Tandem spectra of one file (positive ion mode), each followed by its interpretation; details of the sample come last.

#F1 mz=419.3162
95.0855:52[C7H11+] 130.0649:68 131.0686:33 145.1010:51[C11H13+] 239.1795:31 244.0952:67 245.0985:77 251.1788:43 289.1291:46 290.1320:70 347.2729:42[C26H35+ (H8O4 lost)] 365.2836:88[C26H37O+ (3 H2O lost)] 383.2943:100[C26H39O2+ (2 H2O lost)] 401.3045:46[C26H41O3+ (H2O lost)]
ID: Ion formula probably C26H43O4+. This ion alone may not settle the call. It comes off at 3.7 min.

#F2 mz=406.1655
81.0336:3 105.0698:4 107.0491:25[C7H7O+] 109.0284:10[C6H5O2+] 118.0650:6[C8H8N+] 121.0647:33[C8H9O+] 123.0440:2 130.0646:3 133.0647:62[C9H9O+] 151.0389:30[C8H7O3+] 169.0494:20[C8H9O4+] 253.0862:2 271.0963:100[C16H15O4+ (C8H9NO lost)] 289.1072:15[C16H17O5+ (C8H7N lost)]
ID: Ion formula probably C24H24NO5+. It comes off at 3.7 min.

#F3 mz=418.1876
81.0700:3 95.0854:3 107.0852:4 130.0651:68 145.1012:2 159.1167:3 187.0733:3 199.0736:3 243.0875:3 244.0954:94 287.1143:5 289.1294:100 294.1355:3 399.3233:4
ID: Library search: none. No confident formula. Small ions: 130.0651 C9H8N+. Often a marker: 130.0651 (indole methylene); isomers are possible. It comes off at 3.7 min.

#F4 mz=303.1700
112.0754:6[C6H10NO+ (C11H13NO2 lost)] 113.0787:4 123.0438:11[C7H7O2+ (C10H16N2O lost)] 124.0754:13[C7H10NO+ (C10H13NO2 lost)] 148.0755:6[C9H10NO+ (C8H13NO2 lost)] 165.0548:5[C9H9O3+ (C8H14N2 lost)] 166.0860:11[C9H12NO2+ (C8H11NO lost)] 180.1019:30[C10H14NO2+ (C7H9NO lost)] 215.1180:6[C13H15N2O+ (C4H8O2 lost)] 230.1410:8 243.1490:81[C15H19N2O+ (C2H4O2 lost)] 244.0947:8 285.1584:7 303.1710:100[C17H23N2O3+ (precursor)]
ID: [M+H]+ of C17H22N2O3; a weak lead is CCC1=C(C)C(=O)NC1=Cc1[nH]c(C)c(CCC(=O)O)c1C or something close to it. Class: Tetrapyrroles and derivatives. It comes off at 3.8 min.
Possible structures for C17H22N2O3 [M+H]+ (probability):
  CCC1=C(C)C(=O)NC1=Cc1[nH]c(C)c(CCC(=O)O)c1C 29%
  CCC1=C(CC)C(=Cc2[nH]cc(CCC(=O)O)c2C)NC1=O 5%
  CCC1=C(C)C(=O)NC1=Cc1cc(C)c(CCCC(=O)O)[nH]1 4%
  something else 62%

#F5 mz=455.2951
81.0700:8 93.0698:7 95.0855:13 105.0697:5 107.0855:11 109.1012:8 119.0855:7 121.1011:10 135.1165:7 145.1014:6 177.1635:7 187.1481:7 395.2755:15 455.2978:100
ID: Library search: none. Formula candidates: C20H43N2O9+ (score 0.11, explains 91%). Small ions: 145.1014 C11H13+, 119.0855 C9H11+, 109.1012 C8H13+, 107.0855 C8H11+, 105.0697 C8H9+, 95.0855 C7H11+, 93.0698 C7H9+, 81.0700 C6H9+. It comes off at 3.6 min.

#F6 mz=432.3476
84.0808:17[C5H10N+] 105.0696:11[C8H9+] 107.0853:15[C8H11+] 119.0853:31[C9H11+] 120.0888:11 147.1160:9[C11H15+] 159.1161:9[C12H15+] 161.1323:37[C12H17+] 255.2107:19[C19H27+ (C8H19NO3 lost)] 273.2212:54[C19H29O+ (C8H17NO2 lost)] 288.2040:10 414.3380:100 415.3210:19[C27H43O3+ (NH3 lost)] 432.3494:61[C27H46NO3+ (precursor)]
ID: Likely formula C27H45NO3 ([M+H]+, ion C27H46NO3+). It comes off at 3.6 min.
Possible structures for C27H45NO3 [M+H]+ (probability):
  CC1CNC2(OC3CC4C5CCC6CC(O)CCC6(C)C5CCC4(C)C3C2C)C(O)C1 10%
  something else 90%

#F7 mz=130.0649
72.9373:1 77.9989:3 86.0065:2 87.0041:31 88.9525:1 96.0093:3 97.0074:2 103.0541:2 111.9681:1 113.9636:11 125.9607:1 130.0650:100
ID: Ion formula probably C9H8N+. May be an in-source fragment. It comes off at 4.2 min.

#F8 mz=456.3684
81.0699:9[C6H9+] 95.0855:13[C7H11+] 107.0855:9[C8H11+] 129.0909:19[C7H13O2+] 145.1011:14[C11H13+] 147.1167:10[C11H15+] 159.1166:11[C12H15+] 213.1636:10[C16H21+] 253.1954:11 323.2741:9[C24H35+ (C2H15NO5 lost)] 349.2888:13 367.2995:17[C26H39O+ (H11NO4 lost)] 385.3098:100[C26H41O2+ (H9NO3 lost)] 403.3201:33[C26H43O3+ (2 H2O + NH3 lost)]
ID: [M+NH4]+ of C26H46O5; a weak lead is CC(O)C(O)CCC(C)C1CCC2C3C(O)CC4CC(O)CCC4(C)C3CC(O)C12C or something close to it. It comes off at 4.2 min.
Possible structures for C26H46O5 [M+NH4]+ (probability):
  CC(O)C(O)CCC(C)C1CCC2C3C(O)CC4CC(O)CCC4(C)C3CC(O)C12C 11%
  CC(CCC(O)CCO)C1CCC2C3C(O)CC4CC(O)CCC4(C)C3CC(O)C12C 11%
  something else 78%

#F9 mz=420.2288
130.0651:39[C9H8N+] 136.0759:3 164.0705:4 166.0862:47[C9H12NO2+] 180.1018:9[C10H14NO2+] 235.1227:5[C16H15N2+ (C9H15NO3 lost)] 277.1331:4 280.1199:6 291.1700:11[C16H23N2O3+ (C9H7N lost)] 295.1440:100[C18H19N2O2+ (C7H11NO lost)] 303.1706:4 420.2260:3[C25H30N3O3+ (precursor)]
ID: Ion formula probably C25H30N3O3+. It comes off at 4.1 min.

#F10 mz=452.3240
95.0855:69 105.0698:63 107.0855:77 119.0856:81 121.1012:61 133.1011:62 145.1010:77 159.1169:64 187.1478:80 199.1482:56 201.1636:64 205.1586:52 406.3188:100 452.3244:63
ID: Ion formula C30H43O3+; adduct and structure open. The selected precursor is its M+1 isotope peak. It comes off at 3.8 min.

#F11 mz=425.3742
70.0654:8[C4H8N+] 72.0810:88[C4H10N+] 83.0492:8[C5H7O+] 84.0807:8[C5H10N+] 93.0697:9[C7H9+] 95.0855:11[C7H11+] 107.0854:9[C8H11+] 149.0959:17[C10H13O+] 189.1273:8[C13H17O+] 236.2379:8[C16H30N+ (C9H19NO3 lost)] 290.2841:100[C20H36N+ (C5H13NO3 lost)] 307.3112:48[C20H39N2+ (C5H10O3 lost)] 336.2886:16[C21H38NO2+ (C4H11NO lost)] 425.3797:18
ID: Ion formula probably C25H49N2O3+. It comes off at 3.8 min.

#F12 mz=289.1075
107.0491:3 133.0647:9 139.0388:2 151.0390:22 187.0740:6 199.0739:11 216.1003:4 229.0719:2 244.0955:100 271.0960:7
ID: Ion formula probably C16H17O5+. This ion alone may not settle the call. Some main peaks are unassigned, so the spectrum may be mixed. It comes off at 3.7 min.

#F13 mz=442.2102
75.0264:3 119.0488:3[C8H7O+] 130.0648:5[C9H8N+] 146.0573:3[C7H9NNaO+] 149.0958:3[C10H13O+] 151.0752:2[C9H11O2+] 165.0910:2[C10H13O2+] 188.0679:10[C9H11NNaO2+] 189.0756:6[C9H12NNaO2+•] 202.0835:23[C10H13NNaO2+] 313.1519:16[C16H22N2NaO3+ (C9H7N lost)] 317.1257:23[C18H18N2NaO2+ (C7H11NO lost)] 325.1520:13[C17H22N2NaO3+ (C8H7N lost)] 442.2094:100[C25H29N3NaO3+ (precursor)]
ID: Likely formula C25H29N3O3 ([M+Na]+, ion C25H29N3NaO3+). It comes off at 4.1 min.

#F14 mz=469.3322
95.0855:65[C7H11+] 105.0699:58[C8H9+] 107.0855:88[C8H11+] 119.0855:100[C9H11+] 121.1011:70 133.1011:71 145.1010:81[C11H13+] 159.1168:62[C12H15+] 173.1323:49[C13H17+] 185.1324:50[C14H17+] 187.1481:93[C14H19+] 199.1480:66[C15H19+] 201.1637:72[C15H21+] 405.3148:70[C29H41O+ (CH2O2 + H2O lost)]
ID: Likely formula C30H44O4 ([M+H]+, ion C30H45O4+). Class: Prenol lipids. It comes off at 4.1 min.

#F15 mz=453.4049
84.0808:38[C5H10N+] 86.0965:100[C5H12N+] 128.1067:11[C7H14NO+] 286.1927:10 304.3002:12[C21H38N+ (C6H15NO3 lost)] 317.1570:12 328.2992:11 345.3263:28 351.2491:15 363.3371:27[C23H43N2O+ (C4H10O2 lost)] 393.2628:15 421.3779:14[C26H49N2O2+ (CH4O lost)] 435.3940:14[C27H51N2O2+ (H2O lost)] 453.4085:12[C27H53N2O3+ (precursor)]
ID: Ion formula probably C27H53N2O3+. It comes off at 4.0 min.

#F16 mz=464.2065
84.0808:34[C5H10N+] 93.0698:5[C7H9+] 95.0857:5[C7H11+] 105.0696:7[C8H9+] 107.0855:6[C8H11+] 119.0856:6[C9H11+] 133.0647:63[C9H9O+] 144.1018:76[C7H14NO2+] 153.0546:12[C8H9O3+] 165.0546:100[C9H9O3+] 170.0959:8[C12H12N+] 188.1066:18[C12H14NO+] 285.1117:39[C17H17O4+ (C10H13NO2 lost)] 303.1231:52[C17H19O5+ (C10H11NO lost)]
ID: Ion formula probably C27H30NO6+. It comes off at 4.0 min.

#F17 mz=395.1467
81.0700:2[C6H9+] 95.0853:2[C7H11+] 107.0855:1[C8H11+] 125.0573:5[C5H10NaO2+] 126.0650:5 135.0780:3[C7H12NaO+] 145.1010:1[C11H13+] 155.0699:2[C8H11O3+] 179.1039:1[C9H16NaO2+] 193.1201:6[C10H18NaO2+] 194.1276:17 224.0083:4 225.0157:13[C11H6NaO4+ (C10H18O2 lost)] 395.1465:100[C21H24NaO6+ (precursor)]
ID: Ion formula C21H24NaO6+; adduct and structure open. It comes off at 4.2 min.

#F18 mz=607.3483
85.0285:19[C4H5O2+] 91.0389:17[C3H7O3+] 107.0491:17[C7H7O+] 109.0649:19[C7H9O+] 125.0961:22[C8H13O+] 301.1543:22 315.0497:48[C16H11O7+] 331.2275:33[C21H31O3+] 391.2624:18 409.2730:33[C27H37O3+ (C6H14O7 lost)] 427.2849:70[C27H39O4+ (C6H12O6 lost)] 445.2945:100[C27H41O5+ (C6H10O5 lost)] 589.3360:24[C33H49O9+ (H2O lost)] 607.3480:23[C33H51O10+ (precursor)]
ID: Likely formula C33H50O10 ([M+H]+, ion C33H51O10+). It comes off at 3.8 min.

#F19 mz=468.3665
72.0810:100 81.0700:16[C6H9+] 109.1012:20[C8H13+] 145.1011:17[C11H13+] 171.1167:16[C13H15+] 290.2841:68[C20H36N+ (C7H14O5 lost)] 291.2874:71 297.2218:17 307.3105:24 308.3138:25 361.2874:16 379.2991:71[C27H39O+ (H11NO4 lost)] 397.3097:28[C27H41O2+ (H9NO3 lost)] 415.3204:22[C27H43O3+ (2 H2O + NH3 lost)]
ID: Ion formula probably C27H50NO5+. Class: Steroids and steroid derivatives. This scan alone may not settle the call. It comes off at 4.1 min.

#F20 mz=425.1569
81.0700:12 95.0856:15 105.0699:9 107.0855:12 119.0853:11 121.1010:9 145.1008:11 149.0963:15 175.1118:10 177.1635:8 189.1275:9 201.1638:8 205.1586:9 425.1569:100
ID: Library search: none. No confident formula. Small ions: 149.0963 C10H13O+, 145.1008 C11H13+, 119.0853 C9H11+, 107.0855 C8H11+, 105.0699 C8H9+, 95.0856 C7H11+, 81.0700 C6H9+. It comes off at 4.2 min.

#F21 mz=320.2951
91.0542:69[C7H7+] 95.0855:2 97.1010:3[C7H13+] 113.0959:3[C7H13O+] 177.9633:3 228.2321:24[C14H30NO+ (C7H8 lost)] 235.0424:2 302.0523:3 320.2945:100[C21H38NO+ (precursor)]
ID: Likely formula C21H38NO ([M]+, ion C21H38NO+). It comes off at 3.6 min.
Possible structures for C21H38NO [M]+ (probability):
  benzyl-(12-hydroxydodecyl)-dimethylazanium, C[N+](C)(CCCCCCCCCCCCO)Cc1ccccc1 30%
  benzyl-(2-hydroxydodecyl)-dimethylazanium, CCCCCCCCCCC(O)C[N+](C)(C)Cc1ccccc1 12%
  benzyl-(11-hydroxydodecyl)-dimethylazanium, CC(O)CCCCCCCCCC[N+](C)(C)Cc1ccccc1 10%
  something else 48%

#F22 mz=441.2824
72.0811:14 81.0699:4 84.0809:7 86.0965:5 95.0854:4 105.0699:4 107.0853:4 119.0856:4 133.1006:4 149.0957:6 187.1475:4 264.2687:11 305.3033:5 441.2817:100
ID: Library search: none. No confident formula. Small ions: 149.0957 C10H13O+, 119.0856 C9H11+, 107.0853 C8H11+, 105.0699 C8H9+, 95.0854 C7H11+, 86.0965 C5H12N+, 84.0809 C5H10N+, 81.0699 C6H9+, 72.0811 C4H10N+. Often a marker: 86.0965 (leucine or isoleucine immonium), 84.0809 (lysine or pipecolate immonium); isomers are possible. It comes off at 3.8 min.

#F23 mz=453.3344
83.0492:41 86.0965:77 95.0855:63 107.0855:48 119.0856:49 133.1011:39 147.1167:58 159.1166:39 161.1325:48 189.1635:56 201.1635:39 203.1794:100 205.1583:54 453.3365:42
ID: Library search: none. No confident formula. Small ions: 161.1325 C12H17+, 159.1166 C12H15+, 147.1167 C11H15+, 119.0856 C9H11+, 107.0855 C8H11+, 95.0855 C7H11+, 86.0965 C5H12N+, 83.0492 C5H7O+. Often a marker: 86.0965 (leucine or isoleucine immonium); isomers are possible. It comes off at 4.0 min.

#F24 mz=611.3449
83.0856:6[C6H11+] 108.0808:40[C7H10N+] 150.0912:61[C9H12NO+] 168.1018:100[C9H14NO2+] 180.1024:10[C10H14NO2+] 194.0800:5 233.1638:7[C14H21N2O+] 275.1749:17[C16H23N2O2+] 293.1861:77[C16H25N2O3+] 326.7318:6 386.6539:7 434.5062:6 446.5424:6 611.3421:7[C33H47N4O7+ (precursor)]
ID: Likely formula C33H46N4O7 ([M+H]+, ion C33H47N4O7+). Class: Tetrapyrroles and derivatives. It comes off at 3.7 min.

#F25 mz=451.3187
95.0856:54[C7H11+] 105.0698:56[C8H9+] 107.0854:65[C8H11+] 109.1010:56[C8H13+] 119.0852:53[C9H11+] 121.1011:71 133.1010:57 145.1013:65[C11H13+] 159.1166:54[C12H15+] 187.1481:59[C14H19+] 201.1638:74[C15H21+] 349.2347:100 405.3138:64[C29H41O+ (CH2O2 lost)] 451.3211:97[C30H43O3+ (precursor)]
ID: Ion formula C30H43O3+; adduct and structure open. It comes off at 3.9 min.

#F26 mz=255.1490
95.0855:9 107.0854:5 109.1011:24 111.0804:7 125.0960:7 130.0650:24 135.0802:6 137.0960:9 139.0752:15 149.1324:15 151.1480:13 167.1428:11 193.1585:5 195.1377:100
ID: Ion formula probably C16H19N2O+. This spectrum alone may not be enough to confirm it. Some main peaks are unassigned, so the spectrum may be mixed. It comes off at 4.1 min.

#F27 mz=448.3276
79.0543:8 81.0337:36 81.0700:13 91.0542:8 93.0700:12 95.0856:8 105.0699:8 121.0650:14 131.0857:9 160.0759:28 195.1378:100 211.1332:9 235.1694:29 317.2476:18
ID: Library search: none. Formula candidates: C23H46NO7+ (score 0.80, explains 100%). Assuming C23H46NO7+: fragment formulas: 317.2476 C21H33O2+, 235.1694 C15H23O2+, 211.1332 C12H19O3+, 195.1378 C12H19O2+, 160.0759 C10H10NO+, 131.0857 C10H11+, 121.0650 C8H9O+, 105.0699 C8H9+, 95.0856 C7H11+, 93.0700 C7H9+, 91.0542 C7H7+, 81.0700 C6H9+, 81.0337 C5H5O+, 79.0543 C6H7+. It comes off at 3.8 min.

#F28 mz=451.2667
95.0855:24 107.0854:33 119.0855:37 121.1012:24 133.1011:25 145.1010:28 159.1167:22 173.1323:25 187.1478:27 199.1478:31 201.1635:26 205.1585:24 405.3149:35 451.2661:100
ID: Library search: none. No confident formula. Small ions: 173.1323 C13H17+, 159.1167 C12H15+, 145.1010 C11H13+, 119.0855 C9H11+, 107.0854 C8H11+, 95.0855 C7H11+. It comes off at 4.1 min.

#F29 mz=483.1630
72.0810:12 103.0542:24[C8H7+] 105.0698:7[C8H9+] 119.0489:3 131.0491:100[C9H7O+] 133.0647:8[C9H9O+] 147.0438:6[C9H7O2+] 161.0597:23[C10H9O2+] 163.0753:30[C10H11O2+] 179.0703:5[C10H11O3+] 185.0570:8[C10H10NaO2+] 291.1010:4 306.2791:7 483.1646:3[C24H28NaO9+ (precursor)]
ID: [M+Na]+ of C24H28O9; a weak lead is COc1cc(C(O)C(COC(C)=O)Oc2ccc(C=CCOC(C)=O)cc2OC)ccc1O or something close to it. It comes off at 3.9 min.
Possible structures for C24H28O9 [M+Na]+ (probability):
  COc1cc(C(O)C(COC(C)=O)Oc2ccc(C=CCOC(C)=O)cc2OC)ccc1O 31%
  COc1cc(C(O)C(COC(C)=O)Oc2ccc(C=CCOC(C)=O)cc2)cc(OC)c1O 4%
  something else 65%

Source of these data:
The study covers: Homo sapiens, Solanum lycopersicum
Mass spectrometer: Q Exactive
Study design: Benchmark dataset of mixtures of four extracts (human serum reference material, two human fecal samples, tomato seedling) combined at defined ratios. Runs were acquired on a Q Exactive under three chromatographic conditions to test ordination methods on gradients of sample proportions.
Material: human fecal extract
Method: C18 chromatography, positive mode, Q Exactive
Extract: 70/30 methanol/water, SPE
Group: mixture percent fecal 1_fecal 2_tomato_serum: 100_0_0_0
Project: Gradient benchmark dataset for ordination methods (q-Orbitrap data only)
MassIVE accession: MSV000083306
